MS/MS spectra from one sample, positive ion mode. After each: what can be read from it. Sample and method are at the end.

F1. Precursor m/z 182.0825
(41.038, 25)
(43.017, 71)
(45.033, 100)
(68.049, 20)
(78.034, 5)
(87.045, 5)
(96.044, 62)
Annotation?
Best ion formula, uncertain: C9H12NO3+. RT 12.7 min.
Assigned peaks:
- 41.038 = C3H5+
- 43.017 = C2H3O+
- 45.033 = C2H5O+
- 68.049 = C4H6N+
- 78.034 = C5H4N+
- 87.045 = C4H7O2+ (loss of C5H5NO)
- 96.044 = C5H6NO+ (loss of C4H6O2)
Possible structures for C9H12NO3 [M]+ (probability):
- O=C(O)CCC[n+]1cccc(O)c1 (in silico) 18%
- none of these 82%

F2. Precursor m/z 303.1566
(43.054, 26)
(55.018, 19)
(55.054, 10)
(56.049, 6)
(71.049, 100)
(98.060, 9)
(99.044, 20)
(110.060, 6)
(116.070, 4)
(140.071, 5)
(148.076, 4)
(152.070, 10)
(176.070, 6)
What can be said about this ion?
[M+H]+ of C13H22N2O6; a weak lead is Mycosporine glutaminol, COC1=C(NC(CO)CCC(N)=O)CC(O)(CO)CC1=O or something close to it. RT 12.7 min.
Assigned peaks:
- 43.054 = C3H7+
- 55.018 = C3H3O+
- 55.054 = C4H7+
- 56.049 = C3H6N+
- 71.049 = C4H7O+
- 98.060 = C5H8NO+
- 99.044 = C5H7O2+
- 110.060 = C6H8NO+
- 116.070 = C5H10NO2+
- 140.071 = C7H10NO2+
- 148.076 = C9H10NO+
- 152.070 = C8H10NO2+
- 176.070 = C10H10NO2+
Possible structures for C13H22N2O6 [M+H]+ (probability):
- Mycosporine glutaminol, COC1=C(NC(CO)CCC(N)=O)CC(O)(CO)CC1=O 18%
- none of these 82%

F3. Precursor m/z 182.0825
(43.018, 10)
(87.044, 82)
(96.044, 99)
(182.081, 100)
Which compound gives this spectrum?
Ion C9H12NO3+, likely [M]+ of C9H12NO3; structure open. RT 12.7 min.
Assigned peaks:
- 43.018 = C2H3O+
- 87.044 = C4H7O2+ (loss of C5H5NO)
- 96.044 = C5H6NO+ (loss of C4H6O2)
- 182.081 = C9H12NO3+ precursor
Possible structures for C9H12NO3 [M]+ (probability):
- O=C(O)CCC[n+]1cccc(O)c1 (in silico) 20%
- none of these 80%

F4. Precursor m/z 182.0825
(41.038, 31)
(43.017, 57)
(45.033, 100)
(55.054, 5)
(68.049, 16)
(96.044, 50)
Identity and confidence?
Best ion formula, uncertain: C9H12NO3+. RT 12.7 min.
Assigned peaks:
- 41.038 = C3H5+
- 43.017 = C2H3O+
- 45.033 = C2H5O+
- 55.054 = C4H7+
- 68.049 = C4H6N+
- 96.044 = C5H6NO+ (loss of C4H6O2)
Possible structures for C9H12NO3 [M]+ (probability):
- O=C(O)CCC[n+]1cccc(O)c1 (in silico) 18%
- none of these 82%

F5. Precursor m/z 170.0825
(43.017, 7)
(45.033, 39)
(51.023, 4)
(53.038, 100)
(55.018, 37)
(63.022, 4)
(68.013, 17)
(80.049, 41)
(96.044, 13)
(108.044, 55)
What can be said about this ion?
Ion C8H12NO3+, likely [M+H]+ of C8H11NO3; structure open. RT 12.8 min.
Assigned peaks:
- 43.017 = C2H3O+
- 45.033 = C2H5O+
- 51.023 = C4H3+
- 53.038 = C4H5+
- 55.018 = C3H3O+
- 63.022 = C5H3+
- 68.013 = C3H2NO+
- 80.049 = C5H6N+ (loss of C3H6O3)
- 96.044 = C5H6NO+ (loss of C3H6O2)
- 108.044 = C6H6NO+ (loss of C2H6O2)

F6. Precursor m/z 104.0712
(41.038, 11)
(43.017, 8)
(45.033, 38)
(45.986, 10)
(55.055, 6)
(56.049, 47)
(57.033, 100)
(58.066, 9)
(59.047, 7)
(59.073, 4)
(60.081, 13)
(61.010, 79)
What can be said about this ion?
[M+H]+ of C4H9NO2, probably 3-aminoisobutanoic acid, CC(CN)C(=O)O. Likely class: Carboxylic acids and derivatives. RT 12.9 min.
Assigned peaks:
- 41.038 = C3H5+ (loss of CH5NO2)
- 43.017 = C2H3O+ (loss of C2H7NO)
- 45.033 = C2H5O+ (loss of C2H5NO)
- 56.049 = C3H6N+ (loss of CH4O2)
- 57.033 = C3H5O+ (loss of CH5NO)
- 58.066 = C3H8N+ (loss of CH2O2)
- 60.081 = C3H10N+ (loss of CO2)
Possible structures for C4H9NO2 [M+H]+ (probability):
- 3-aminoisobutanoic acid, CC(CN)C(=O)O 85%
- none of these 15%

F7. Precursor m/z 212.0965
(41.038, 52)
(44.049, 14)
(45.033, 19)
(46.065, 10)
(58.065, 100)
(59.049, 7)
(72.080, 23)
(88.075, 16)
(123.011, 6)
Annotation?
[M]+ of C7H18NO4S, probably C[N+](C)(CCO)CCCS(=O)(=O)[O-]. Likely class: Organic sulfonic acids and derivatives. RT 13.0 min.
Assigned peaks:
- 41.038 = C3H5+
- 44.049 = C2H6N+
- 45.033 = C2H5O+
- 46.065 = C2H8N+
- 58.065 = C3H8N+ dimethyliminium
- 59.049 = C3H7O+
- 72.080 = C4H10N+
- 88.075 = C4H10NO+
- 123.011 = C3H7O3S+ (loss of C4H11NO)
Possible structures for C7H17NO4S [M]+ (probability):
- C[N+](C)(CCO)CCCS(=O)(=O)[O-] 81%
- none of these 19%

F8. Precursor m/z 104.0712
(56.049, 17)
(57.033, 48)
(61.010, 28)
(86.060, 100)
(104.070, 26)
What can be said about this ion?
Tentatively 3-aminoisobutanoic acid, CC(CN)C(=O)O (C4H9NO2, [M+H]+). RT 13.0 min.
Assigned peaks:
- 56.049 = C3H6N+ (loss of CH4O2)
- 57.033 = C3H5O+ (loss of CH5NO)
- 86.060 = C4H8NO+ (loss of H2O)
- 104.070 = C4H10NO2+ precursor
Possible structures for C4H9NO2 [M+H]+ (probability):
- 3-aminoisobutanoic acid, CC(CN)C(=O)O 60%
- none of these 40%

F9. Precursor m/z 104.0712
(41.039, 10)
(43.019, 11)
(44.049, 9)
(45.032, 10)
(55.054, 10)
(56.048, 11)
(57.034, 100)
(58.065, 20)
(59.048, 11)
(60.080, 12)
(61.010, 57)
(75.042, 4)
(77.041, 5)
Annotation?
[M+H]+ of C4H9NO2, probably 3-aminoisobutanoic acid, CC(CN)C(=O)O. Likely class: Carboxylic acids and derivatives. RT 13.0 min.
Assigned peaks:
- 41.039 = C3H5+ (loss of CH5NO2)
- 43.019 = C2H3O+ (loss of C2H7NO)
- 44.049 = C2H6N+ (loss of C2H4O2)
- 45.032 = C2H5O+ (loss of C2H5NO)
- 56.048 = C3H6N+ (loss of CH4O2)
- 57.034 = C3H5O+ (loss of CH5NO)
- 58.065 = C3H8N+ (loss of CH2O2)
- 60.080 = C3H10N+ (loss of CO2)
Possible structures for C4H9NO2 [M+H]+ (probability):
- 3-aminoisobutanoic acid, CC(CN)C(=O)O 86%
- none of these 14%

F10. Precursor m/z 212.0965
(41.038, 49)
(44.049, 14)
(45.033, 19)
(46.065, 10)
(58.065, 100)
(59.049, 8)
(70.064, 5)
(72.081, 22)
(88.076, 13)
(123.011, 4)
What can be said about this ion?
[M]+ of C7H18NO4S, probably C[N+](C)(CCO)CCCS(=O)(=O)[O-]. Likely class: Organic sulfonic acids and derivatives. RT 13.0 min.
Assigned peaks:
- 41.038 = C3H5+
- 44.049 = C2H6N+
- 45.033 = C2H5O+
- 46.065 = C2H8N+
- 58.065 = C3H8N+ dimethyliminium
- 59.049 = C3H7O+
- 70.064 = C4H8N+
- 72.081 = C4H10N+
- 88.076 = C4H10NO+
- 123.011 = C3H7O3S+ (loss of C4H11NO)
Possible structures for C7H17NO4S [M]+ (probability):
- C[N+](C)(CCO)CCCS(=O)(=O)[O-] 81%
- none of these 19%

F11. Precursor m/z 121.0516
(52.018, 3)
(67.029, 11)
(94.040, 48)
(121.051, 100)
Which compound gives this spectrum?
[M+H]+ of C5H4N4, probably Purine, c1ncc2nc[nH]c2n1. RT 13.1 min.
Assigned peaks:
- 52.018 = C3H2N+ (loss of C2H3N3)
- 67.029 = C3H3N2+ (loss of C2H2N2)
- 94.040 = C4H4N3+ (loss of HCN)
- 121.051 = C5H5N4+ precursor
Possible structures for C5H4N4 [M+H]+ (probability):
- Purine, c1ncc2nc[nH]c2n1 86%
- none of these 14%

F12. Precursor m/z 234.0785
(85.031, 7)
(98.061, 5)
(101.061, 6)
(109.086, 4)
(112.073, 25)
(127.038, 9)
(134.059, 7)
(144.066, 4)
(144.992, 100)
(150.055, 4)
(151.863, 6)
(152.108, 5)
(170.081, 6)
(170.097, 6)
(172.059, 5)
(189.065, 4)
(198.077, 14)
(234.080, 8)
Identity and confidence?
Ion C7H17NNaO4S+, likely [M+Na]+ of C7H17NO4S; structure open. Likely class: Organic sulfonic acids and derivatives. This scan alone may not settle the call. RT 13.3 min.
Assigned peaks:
- 112.073 = C4H11NNaO+
- 127.038 = C6H7O3+
- 144.066 = C6H10NO3+ (loss of CH7NaOS)
- 144.992 = C3H6NaO3S+ (loss of C4H11NO)
- 172.059 = C5H11NNaO4+ (loss of C2H6S)
Possible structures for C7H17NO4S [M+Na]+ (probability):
- C[N+](C)(CCO)CCCS(=O)(=O)[O-] 48%
- none of these 52%

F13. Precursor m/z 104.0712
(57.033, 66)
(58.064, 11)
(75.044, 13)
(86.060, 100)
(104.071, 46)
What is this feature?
[M+H]+ of C4H9NO2; a weak lead is 3-aminoisobutanoic acid, CC(CN)C(=O)O or something close to it. RT 13.4 min.
Assigned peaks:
- 57.033 = C3H5O+ (loss of CH5NO)
- 58.064 = C3H8N+ (loss of CH2O2)
- 75.044 = C3H7O2+ (loss of CH3N)
- 86.060 = C4H8NO+ (loss of H2O)
- 104.071 = C4H10NO2+ precursor
Possible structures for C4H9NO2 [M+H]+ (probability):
- 3-aminoisobutanoic acid, CC(CN)C(=O)O 39%
- none of these 61%

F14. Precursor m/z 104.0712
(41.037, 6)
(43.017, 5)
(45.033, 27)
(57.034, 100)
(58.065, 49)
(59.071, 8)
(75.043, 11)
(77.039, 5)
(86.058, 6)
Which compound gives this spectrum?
[M+H]+ of C4H9NO2; probably 3-aminoisobutanoic acid, CC(CN)C(=O)O or a near isomer. Likely class: Carboxylic acids and derivatives. RT 13.4 min.
Assigned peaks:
- 43.017 = C2H3O+ (loss of C2H7NO)
- 45.033 = C2H5O+ (loss of C2H5NO)
- 57.034 = C3H5O+ (loss of CH5NO)
- 58.065 = C3H8N+ (loss of CH2O2)
- 75.043 = C3H7O2+ (loss of CH3N)
Possible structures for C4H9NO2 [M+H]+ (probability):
- 3-aminoisobutanoic acid, CC(CN)C(=O)O 45%
- none of these 55%

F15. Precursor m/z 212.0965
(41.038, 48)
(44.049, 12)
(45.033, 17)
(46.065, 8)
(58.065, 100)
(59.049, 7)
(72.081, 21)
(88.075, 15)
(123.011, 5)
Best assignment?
[M]+ of C7H18NO4S, probably C[N+](C)(CCO)CCCS(=O)(=O)[O-]. Likely class: Organic sulfonic acids and derivatives. RT 13.5 min.
Assigned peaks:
- 41.038 = C3H5+
- 44.049 = C2H6N+
- 45.033 = C2H5O+
- 46.065 = C2H8N+
- 58.065 = C3H8N+ dimethyliminium
- 59.049 = C3H7O+
- 72.081 = C4H10N+
- 88.075 = C4H10NO+
- 123.011 = C3H7O3S+ (loss of C4H11NO)
Possible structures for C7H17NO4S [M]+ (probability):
- C[N+](C)(CCO)CCCS(=O)(=O)[O-] 81%
- none of these 19%

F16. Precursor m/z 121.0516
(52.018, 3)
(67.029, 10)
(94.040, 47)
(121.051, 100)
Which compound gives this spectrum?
[M+H]+ of C5H4N4, probably Purine, c1ncc2nc[nH]c2n1. RT 13.6 min.
Assigned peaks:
- 52.018 = C3H2N+ (loss of C2H3N3)
- 67.029 = C3H3N2+ (loss of C2H2N2)
- 94.040 = C4H4N3+ (loss of HCN)
- 121.051 = C5H5N4+ precursor
Possible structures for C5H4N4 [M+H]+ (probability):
- Purine, c1ncc2nc[nH]c2n1 86%
- none of these 14%

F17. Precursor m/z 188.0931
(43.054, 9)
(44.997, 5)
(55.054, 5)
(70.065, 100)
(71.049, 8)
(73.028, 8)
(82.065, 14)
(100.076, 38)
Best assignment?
Tentatively 1-(2-carboxyethyl)pyrrolidine-2-carboxylic acid, O=C(O)CCN1CCCC1C(=O)O (C8H13NO4, [M+H]+). Likely class: Carboxylic acids and derivatives. RT 13.7 min.
Assigned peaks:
- 43.054 = C3H7+
- 44.997 = CHO2+
- 55.054 = C4H7+
- 70.065 = C4H8N+
- 71.049 = C4H7O+
- 73.028 = C3H5O2+
- 82.065 = C5H8N+
- 100.076 = C5H10NO+ (loss of C3H4O3)
Possible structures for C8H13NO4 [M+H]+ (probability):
- 1-(2-carboxyethyl)pyrrolidine-2-carboxylic acid, O=C(O)CCN1CCCC1C(=O)O 68%
- 3-(2-oxo-1,4-oxazepan-4-yl)propanoic acid, O=C(O)CCN1CCCOC(=O)C1 3%
- none of these 29%

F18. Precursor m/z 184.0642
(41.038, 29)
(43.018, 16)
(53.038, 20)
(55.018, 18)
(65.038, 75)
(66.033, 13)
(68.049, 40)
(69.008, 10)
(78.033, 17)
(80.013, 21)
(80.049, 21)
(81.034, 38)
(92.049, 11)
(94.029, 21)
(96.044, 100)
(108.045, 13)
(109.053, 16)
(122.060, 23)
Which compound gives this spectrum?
Small ions: 92.049 C6H6N+, 80.049 C5H6N+, 78.033 C5H4N+, 68.049 C4H6N+, 66.033 C4H4N+, 65.038 C5H5+, 53.038 C4H5+, 41.038 C3H5+. Candidate ion formulas, none certain: C5H14NO4S+, score 0.20. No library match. RT 13.9 min.

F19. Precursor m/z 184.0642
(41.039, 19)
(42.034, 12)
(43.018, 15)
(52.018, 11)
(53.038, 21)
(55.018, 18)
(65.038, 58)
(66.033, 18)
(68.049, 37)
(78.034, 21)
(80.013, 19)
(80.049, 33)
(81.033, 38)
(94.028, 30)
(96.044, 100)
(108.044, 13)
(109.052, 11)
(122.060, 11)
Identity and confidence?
Small ions: 122.060 C7H8NO+, 80.049 C5H6N+, 78.034 C5H4N+, 68.049 C4H6N+, 65.038 C5H5+, 53.038 C4H5+, 52.018 C3H2N+, 42.034 C2H4N+, 41.039 C3H5+. Candidate ion formulas, none certain: C5H14NO4S+, score 0.21. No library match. RT 13.9 min.

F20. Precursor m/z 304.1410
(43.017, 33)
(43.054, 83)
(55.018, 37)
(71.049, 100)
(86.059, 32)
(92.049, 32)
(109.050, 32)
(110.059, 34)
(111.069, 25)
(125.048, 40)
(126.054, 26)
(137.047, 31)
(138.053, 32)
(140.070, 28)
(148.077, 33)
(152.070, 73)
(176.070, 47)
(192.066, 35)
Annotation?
Ion C13H22NO7+, likely [M+H]+ of C13H21NO7; structure open. This scan alone may not settle the call. RT 14.0 min.
Assigned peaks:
- 43.017 = C2H3O+
- 43.054 = C3H7+
- 55.018 = C3H3O+
- 71.049 = C4H7O+
- 86.059 = C4H8NO+
- 92.049 = C6H6N+
- 109.050 = C3H9O4+
- 110.059 = C6H8NO+
- 125.048 = C6H7NO2+•
- 137.047 = C7H7NO2+•
- 140.070 = C7H10NO2+
- 152.070 = C8H10NO2+
- 176.070 = C10H10NO2+
- 192.066 = C10H10NO3+
Possible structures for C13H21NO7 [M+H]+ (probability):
- Mycosporine glutamicol, COC1=C(NC(CO)CCC(=O)O)CC(O)(CO)CC1=O 31%
- none of these 69%

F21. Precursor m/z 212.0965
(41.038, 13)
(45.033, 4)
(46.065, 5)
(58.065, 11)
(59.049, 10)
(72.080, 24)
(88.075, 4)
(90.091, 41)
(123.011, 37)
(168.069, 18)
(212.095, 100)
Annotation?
Composition C7H18NO4S+; not identified further. Likely class: Organic sulfonic acids and derivatives. RT 14.0 min.
Assigned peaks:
- 41.038 = C3H5+
- 45.033 = C2H5O+
- 46.065 = C2H8N+
- 58.065 = C3H8N+
- 59.049 = C3H7O+
- 72.080 = C4H10N+
- 88.075 = C4H10NO+
- 90.091 = C4H12NO+
- 123.011 = C3H7O3S+ (loss of C4H11NO)
- 168.069 = C5H14NO3S+ (loss of C2H4O)
- 212.095 = C7H18NO4S+ precursor
Possible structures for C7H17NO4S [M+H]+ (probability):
- C[N+](C)(CCO)CCCS(=O)(=O)[O-] 30%
- none of these 70%

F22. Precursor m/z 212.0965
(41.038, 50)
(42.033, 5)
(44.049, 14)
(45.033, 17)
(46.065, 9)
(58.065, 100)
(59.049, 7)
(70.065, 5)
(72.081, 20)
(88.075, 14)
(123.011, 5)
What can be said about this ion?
[M]+ of C7H18NO4S, probably C[N+](C)(CCO)CCCS(=O)(=O)[O-]. Likely class: Organic sulfonic acids and derivatives. RT 14.1 min.
Assigned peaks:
- 41.038 = C3H5+
- 42.033 = C2H4N+
- 44.049 = C2H6N+
- 45.033 = C2H5O+
- 46.065 = C2H8N+
- 58.065 = C3H8N+ dimethyliminium
- 59.049 = C3H7O+
- 70.065 = C4H8N+
- 72.081 = C4H10N+
- 88.075 = C4H10NO+
- 123.011 = C3H7O3S+ (loss of C4H11NO)
Possible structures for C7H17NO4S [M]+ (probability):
- C[N+](C)(CCO)CCCS(=O)(=O)[O-] 81%
- none of these 19%

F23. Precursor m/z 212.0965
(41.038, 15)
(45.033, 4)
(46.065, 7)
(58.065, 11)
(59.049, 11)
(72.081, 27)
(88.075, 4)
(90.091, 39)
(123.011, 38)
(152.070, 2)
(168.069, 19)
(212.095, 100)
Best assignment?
Composition C7H18NO4S+; not identified further. Likely class: Organic sulfonic acids and derivatives. RT 14.1 min.
Assigned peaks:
- 41.038 = C3H5+
- 45.033 = C2H5O+
- 46.065 = C2H8N+
- 58.065 = C3H8N+
- 59.049 = C3H7O+
- 72.081 = C4H10N+
- 88.075 = C4H10NO+
- 90.091 = C4H12NO+
- 123.011 = C3H7O3S+ (loss of C4H11NO)
- 168.069 = C5H14NO3S+ (loss of C2H4O)
- 212.095 = C7H18NO4S+ precursor
Possible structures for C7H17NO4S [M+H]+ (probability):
- C[N+](C)(CCO)CCCS(=O)(=O)[O-] 30%
- none of these 70%

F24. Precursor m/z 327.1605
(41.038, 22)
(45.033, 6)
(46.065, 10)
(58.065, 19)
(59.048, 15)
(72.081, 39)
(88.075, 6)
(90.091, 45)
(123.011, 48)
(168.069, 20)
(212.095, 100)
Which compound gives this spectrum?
Candidate ion formulas, none certain: C12H27N2O6S+, score 0.71. The first would be C12H26N2O6S as [M+H]+. If C12H27N2O6S+: main product ions: 212.095 C7H18NO4S+, 168.069 C5H14NO3S+, 123.011 C3H7O3S+, 90.091 C4H12NO+, 88.075 C4H10NO+, 72.081 C4H10N+, 59.048 C3H7O+, 58.065 C3H8N+, 46.065 C2H8N+, 45.033 C2H5O+, 41.038 C3H5+. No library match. RT 14.3 min.

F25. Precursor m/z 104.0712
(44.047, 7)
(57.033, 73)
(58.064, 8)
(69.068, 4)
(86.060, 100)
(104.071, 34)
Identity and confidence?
[M+H]+ of C4H9NO2; a weak lead is 3-aminoisobutanoic acid, CC(CN)C(=O)O or something close to it. RT 14.5 min.
Assigned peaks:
- 57.033 = C3H5O+ (loss of CH5NO)
- 58.064 = C3H8N+ (loss of CH2O2)
- 86.060 = C4H8NO+ (loss of H2O)
- 104.071 = C4H10NO2+ precursor
Possible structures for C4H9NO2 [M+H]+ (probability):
- 3-aminoisobutanoic acid, CC(CN)C(=O)O 39%
- none of these 61%

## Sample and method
Species: Mus musculus
Acquired on: Agilent 6545 series quadrupole
This injection: time: day 14; strain: C57BL/6; mouse group: A; material: feces
Dataset: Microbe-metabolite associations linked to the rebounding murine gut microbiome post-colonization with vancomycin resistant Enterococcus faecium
